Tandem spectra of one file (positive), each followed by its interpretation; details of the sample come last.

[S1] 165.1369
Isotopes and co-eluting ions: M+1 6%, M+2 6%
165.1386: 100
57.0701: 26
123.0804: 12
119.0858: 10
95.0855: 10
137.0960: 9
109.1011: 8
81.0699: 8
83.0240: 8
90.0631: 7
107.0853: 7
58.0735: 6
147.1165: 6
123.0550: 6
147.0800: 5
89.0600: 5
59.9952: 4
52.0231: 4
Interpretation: Ion formula probably C10H17N2+. Eluted at 2697 s.

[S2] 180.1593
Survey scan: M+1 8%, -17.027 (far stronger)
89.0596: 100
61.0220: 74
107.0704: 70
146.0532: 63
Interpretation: Ion formula probably C8H22NO3+. (p = 0.51). Eluted at 2694 s.
Peak formulas, by exact mass: 107.0704: C4H11O3+; 89.0596: C4H9O2+

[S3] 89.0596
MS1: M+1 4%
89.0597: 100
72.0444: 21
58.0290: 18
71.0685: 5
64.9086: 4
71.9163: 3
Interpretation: Ion formula probably C4H9O2+. Another ion of the same compound would help confirm this. Eluted at 2696 s.

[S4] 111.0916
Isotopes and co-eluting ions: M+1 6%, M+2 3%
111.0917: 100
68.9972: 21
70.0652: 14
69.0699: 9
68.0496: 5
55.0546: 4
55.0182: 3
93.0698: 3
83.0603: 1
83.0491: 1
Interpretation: Ion formula C6H11N2+; adduct and structure open. (p = 0.97). Eluted at 2695 s.
Peak formulas, by exact mass: 111.0917: precursor; 83.0603: C4H7N2+; 70.0652: C4H8N+; 69.0699: C5H9+; 68.0496: C4H6N+; 55.0546: C4H7+

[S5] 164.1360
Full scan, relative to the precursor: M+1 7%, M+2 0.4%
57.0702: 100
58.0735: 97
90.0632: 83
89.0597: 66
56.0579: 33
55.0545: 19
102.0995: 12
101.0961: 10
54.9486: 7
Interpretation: Formula: undetermined. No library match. Eluted at 2696 s.

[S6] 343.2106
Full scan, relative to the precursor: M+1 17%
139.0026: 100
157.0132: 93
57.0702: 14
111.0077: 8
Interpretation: [M+H]+ of C18H30O6; a weak lead is tributyl (Z)-prop-1-ene-1,2,3-tricarboxylate, CCCCOC(=O)C=C(CC(=O)OCCCC)C(=O)OCCCC or something close to it. Likely class: Carboxylic acids and derivatives. (p = 0.53). Eluted at 2694 s.
Peak formulas, by exact mass: 157.0132: C6H5O5+; 111.0077: C5H3O3+; 57.0702: C4H9+

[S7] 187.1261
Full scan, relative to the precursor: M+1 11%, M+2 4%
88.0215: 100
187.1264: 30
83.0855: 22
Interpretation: Likely 3-cyclohexyl-1,1-dimethylthiourea, CN(C)C(=S)NC1CCCCC1 (C9H18N2S, [M+H]+). (p = 0.75). Eluted at 2700 s.
Peak formulas, by exact mass: 187.1264: precursor; 88.0215: C3H6NS+; 83.0855: C6H11+ (*C1CCCCC1)
Chance of each structure for C9H18N2S [M+H]+: 3-cyclohexyl-1,1-dimethylthiourea, CN(C)C(=S)NC1CCCCC1, p=75%; other, p=25%

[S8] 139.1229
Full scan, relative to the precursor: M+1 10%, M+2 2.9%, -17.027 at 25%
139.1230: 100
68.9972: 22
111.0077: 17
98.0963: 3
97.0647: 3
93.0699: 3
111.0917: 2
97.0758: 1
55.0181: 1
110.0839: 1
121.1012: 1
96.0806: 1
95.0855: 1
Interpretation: Ion formula probably C8H15N2+. Eluted at 2697 s.

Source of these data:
Source: Mus musculus
Mass spectrometer: Thermo Exactive Plus Orbitrap
Treatment: cystine starvation
Material: bone marrow-derived macrophages
Method: HILIC, positive mode
Genotype: wild type
Time: 9 h
This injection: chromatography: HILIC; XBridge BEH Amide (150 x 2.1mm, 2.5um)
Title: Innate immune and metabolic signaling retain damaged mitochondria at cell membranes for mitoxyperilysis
